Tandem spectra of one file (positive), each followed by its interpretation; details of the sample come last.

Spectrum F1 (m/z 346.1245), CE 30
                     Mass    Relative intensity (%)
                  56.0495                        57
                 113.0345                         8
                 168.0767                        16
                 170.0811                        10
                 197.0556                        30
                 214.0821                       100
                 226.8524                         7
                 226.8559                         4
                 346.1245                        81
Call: [M+H]+ of C13H19N3O8; best candidate, uncertain: 3-(3-amino-3-carboxypropyl)uridine, NC(CCn1c(=O)ccn(C2OC(CO)C(O)C2O)c1=O)C(=O)O.
Possible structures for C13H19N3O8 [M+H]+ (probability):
  65% 3-(3-amino-3-carboxypropyl)uridine, NC(CCn1c(=O)ccn(C2OC(CO)C(O)C2O)c1=O)C(=O)O
  35% none of these
Assigned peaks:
  56.0495 C3H6N+
  113.0345 C4H5N2O2+
  168.0767 C7H10N3O2+
  170.0811 C8H12NO3+
  197.0556 C8H9N2O4+
  214.0821 C8H12N3O4+
  346.1245 precursor

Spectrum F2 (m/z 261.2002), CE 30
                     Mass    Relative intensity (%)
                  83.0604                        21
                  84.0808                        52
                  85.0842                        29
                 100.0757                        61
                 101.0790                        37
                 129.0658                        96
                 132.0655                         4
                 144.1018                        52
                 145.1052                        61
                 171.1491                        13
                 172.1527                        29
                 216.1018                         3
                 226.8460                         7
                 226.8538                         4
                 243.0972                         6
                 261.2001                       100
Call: Likely formula C12H25N3O3 ([M+H]+, ion C12H26N3O3+). Class: Carboxylic acids and derivatives. What was isolated is the M+1 isotope of that ion.

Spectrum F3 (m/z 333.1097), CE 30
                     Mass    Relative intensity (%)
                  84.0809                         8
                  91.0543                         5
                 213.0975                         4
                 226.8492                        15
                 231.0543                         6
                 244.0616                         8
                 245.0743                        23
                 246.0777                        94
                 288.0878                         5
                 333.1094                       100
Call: Low-mass fragments fit 91.0543 C7H7+, 84.0809 C5H10N+.

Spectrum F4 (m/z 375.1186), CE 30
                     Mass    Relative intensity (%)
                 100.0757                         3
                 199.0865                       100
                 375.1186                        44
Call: Tentatively Cc1nccc2c1[nH]c1cc(OC3OC(C(=O)O)C(O)C(O)C3O)ccc12 or a related isomer (C18H18N2O7, [M+H]+).
Possible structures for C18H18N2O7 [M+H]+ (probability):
  47% Cc1nccc2c1[nH]c1cc(OC3OC(C(=O)O)C(O)C(O)C3O)ccc12
  53% none of these
Assigned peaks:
  199.0865 C12H11N2O+
  375.1186 precursor

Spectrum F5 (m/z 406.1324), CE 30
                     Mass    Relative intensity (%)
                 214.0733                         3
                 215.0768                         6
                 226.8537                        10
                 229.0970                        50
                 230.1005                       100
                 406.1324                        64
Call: Tentatively Gal.beta.1-4GlcNAc, CC(=O)NC1C(O)OC(CO)C(OC2OC(CO)C(O)C(O)C2O)C1O or a related isomer (C14H25NO11, [M+Na]+). A better scan would help confirm this.
Possible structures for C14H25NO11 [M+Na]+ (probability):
  47% Gal.beta.1-4GlcNAc, CC(=O)NC1C(O)OC(CO)C(OC2OC(CO)C(O)C(O)C2O)C1O
  9% Glycan Lacto-N-biose, CC(=O)NC1C(O)OC(CO)C(O)C1OC1OC(CO)C(O)C(O)C1O
  6% beta-Galp-(1->6)-GlcNAcp, CC(=O)NC1C(O)OC(COC2OC(CO)C(O)C(O)C2O)C(O)C1O
  4% beta-Galf-(1->4)-GlcpNAc, CC(=O)NC1C(O)OC(CO)C(OC2OC(C(O)CO)C(O)C2O)C1O
  4% CC(=O)NC1C(O)C(CO)OC(OC2C(CO)OC(O)C(O)C2O)C1O
  30% none of these
Assigned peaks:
  215.0768 C6H15O8+
  230.1005 C8H17NNaO5+
  406.1324 precursor

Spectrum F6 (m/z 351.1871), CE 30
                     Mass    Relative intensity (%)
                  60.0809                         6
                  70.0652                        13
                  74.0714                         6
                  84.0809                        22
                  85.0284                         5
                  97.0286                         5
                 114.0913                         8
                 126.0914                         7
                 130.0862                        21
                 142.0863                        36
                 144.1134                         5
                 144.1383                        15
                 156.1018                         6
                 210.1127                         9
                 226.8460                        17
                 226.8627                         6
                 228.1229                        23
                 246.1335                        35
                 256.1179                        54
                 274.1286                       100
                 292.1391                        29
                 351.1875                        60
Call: Low-mass fragments fit 156.1018 C8H14NO2+, 144.1383 C8H18NO+, 144.1134 C6H14N3O+, 142.0863 C7H12NO2+, 130.0862 C6H12NO2+, 126.0914 C7H12NO+, 114.0913 C6H12NO+, 85.0284 C4H5O2+, 84.0809 C5H10N+, 74.0714 C2H8N3+, 70.0652 C4H8N+, 60.0809 C3H10N+. Often a marker: 84.0809 (lysine or pipecolate immonium); isomers are possible. Candidate ion formulas, none certain: C13H27N4O7+, score 0.48.

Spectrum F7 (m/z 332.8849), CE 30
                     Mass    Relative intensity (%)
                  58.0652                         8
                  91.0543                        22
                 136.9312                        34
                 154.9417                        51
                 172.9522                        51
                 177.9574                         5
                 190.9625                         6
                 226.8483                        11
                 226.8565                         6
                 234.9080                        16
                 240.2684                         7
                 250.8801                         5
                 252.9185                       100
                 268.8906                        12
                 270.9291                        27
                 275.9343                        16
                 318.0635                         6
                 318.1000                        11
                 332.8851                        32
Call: Likely inorganic or metal-containing ion.

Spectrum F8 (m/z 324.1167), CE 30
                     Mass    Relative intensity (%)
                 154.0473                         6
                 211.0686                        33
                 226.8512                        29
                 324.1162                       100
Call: Tentatively NCC(=O)N1CC(O)CC1C(=O)N1CC(O)CC1C(=O)O or a related isomer (C12H19N3O6, [M+Na]+). Class: Carboxylic acids and derivatives. Another ion of the same compound would help confirm this.
Assigned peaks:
  154.0473 C5H9NNaO3+
  211.0686 C7H12N2NaO4+
  324.1162 precursor

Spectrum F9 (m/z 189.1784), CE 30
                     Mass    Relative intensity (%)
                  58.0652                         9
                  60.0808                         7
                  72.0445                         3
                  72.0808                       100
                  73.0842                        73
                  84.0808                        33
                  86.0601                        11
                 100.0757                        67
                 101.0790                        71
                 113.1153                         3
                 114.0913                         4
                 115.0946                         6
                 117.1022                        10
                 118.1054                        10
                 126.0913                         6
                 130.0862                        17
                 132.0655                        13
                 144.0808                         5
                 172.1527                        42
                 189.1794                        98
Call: Neutral losses: NH3 to 172.1527.

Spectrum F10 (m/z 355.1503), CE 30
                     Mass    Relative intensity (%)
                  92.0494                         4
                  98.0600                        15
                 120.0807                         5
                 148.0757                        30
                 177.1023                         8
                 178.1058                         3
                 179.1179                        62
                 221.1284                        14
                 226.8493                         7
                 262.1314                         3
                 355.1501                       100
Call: Neutral losses: C6H8O6 to 179.1179. Low-mass fragments fit 120.0807 C8H10N+, 98.0600 C5H8NO+, 92.0494 C6H6N+. Candidate ion formulas, none certain: C16H23N2O7+, score 0.32.

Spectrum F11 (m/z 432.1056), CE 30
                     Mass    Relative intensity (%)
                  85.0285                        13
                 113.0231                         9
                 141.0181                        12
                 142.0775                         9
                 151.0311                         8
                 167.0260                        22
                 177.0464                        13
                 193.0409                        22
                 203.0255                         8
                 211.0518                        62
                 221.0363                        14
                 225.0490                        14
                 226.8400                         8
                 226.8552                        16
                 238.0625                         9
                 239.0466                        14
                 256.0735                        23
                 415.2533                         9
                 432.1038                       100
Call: Neutral losses: C6H8O6 to 256.0735. Low-mass fragments fit 141.0181 C6H5O4+, 113.0231 C5H5O3+, 85.0285 C4H5O2+. Candidate ion formulas, none certain: C17H23NO10P+, score 0.17.

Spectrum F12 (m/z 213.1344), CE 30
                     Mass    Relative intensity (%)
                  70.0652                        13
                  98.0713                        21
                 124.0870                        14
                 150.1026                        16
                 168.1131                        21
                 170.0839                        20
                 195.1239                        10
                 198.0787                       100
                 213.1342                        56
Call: Likely formula C9H16N4O2 ([M+H]+, ion C9H17N4O2+).

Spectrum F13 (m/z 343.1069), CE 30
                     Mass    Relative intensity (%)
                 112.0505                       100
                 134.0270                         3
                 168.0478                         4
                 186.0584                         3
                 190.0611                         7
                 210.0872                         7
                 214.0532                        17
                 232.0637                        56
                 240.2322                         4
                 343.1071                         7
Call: Likely formula C13H18N4O5S ([M+H]+, ion C13H19N4O5S+). Class: Carboxylic acids and derivatives.
Possible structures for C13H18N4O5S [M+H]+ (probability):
  44% Nc1ccn(C2OC(CSCCC(N)C(=O)O)=CC2O)c(=O)n1
  56% none of these
Assigned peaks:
  112.0505 C4H6N3O+
  190.0611 C9H8N3O2+
  210.0872 C9H12N3O3+
  214.0532 C9H12NO3S+
  232.0637 C9H14NO4S+
  343.1071 precursor

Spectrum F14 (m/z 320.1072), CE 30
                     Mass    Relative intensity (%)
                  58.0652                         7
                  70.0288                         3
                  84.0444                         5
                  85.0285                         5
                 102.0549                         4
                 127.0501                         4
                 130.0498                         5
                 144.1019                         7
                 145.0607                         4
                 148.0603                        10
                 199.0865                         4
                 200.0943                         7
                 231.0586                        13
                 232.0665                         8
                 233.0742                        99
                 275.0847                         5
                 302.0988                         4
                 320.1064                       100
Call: Low-mass fragments fit 148.0603 C5H10NO4+, 130.0498 C5H8NO3+, 85.0285 C4H5O2+, 58.0652 C3H8N+.

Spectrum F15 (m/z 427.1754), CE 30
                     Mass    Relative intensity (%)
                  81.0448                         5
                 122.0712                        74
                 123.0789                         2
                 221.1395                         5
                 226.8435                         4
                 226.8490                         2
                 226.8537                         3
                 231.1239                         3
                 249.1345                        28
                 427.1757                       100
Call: Candidate ion formulas, none certain: C17H27N6O5S+, score 0.58; C25H23N4O3+, score 0.25. Top candidate: [M+H]+ of C17H26N6O5S. If C17H27N6O5S+: fragments: 249.1345 C12H17N4O2+, 122.0712 C6H8N3+, 81.0448 C4H5N2+.
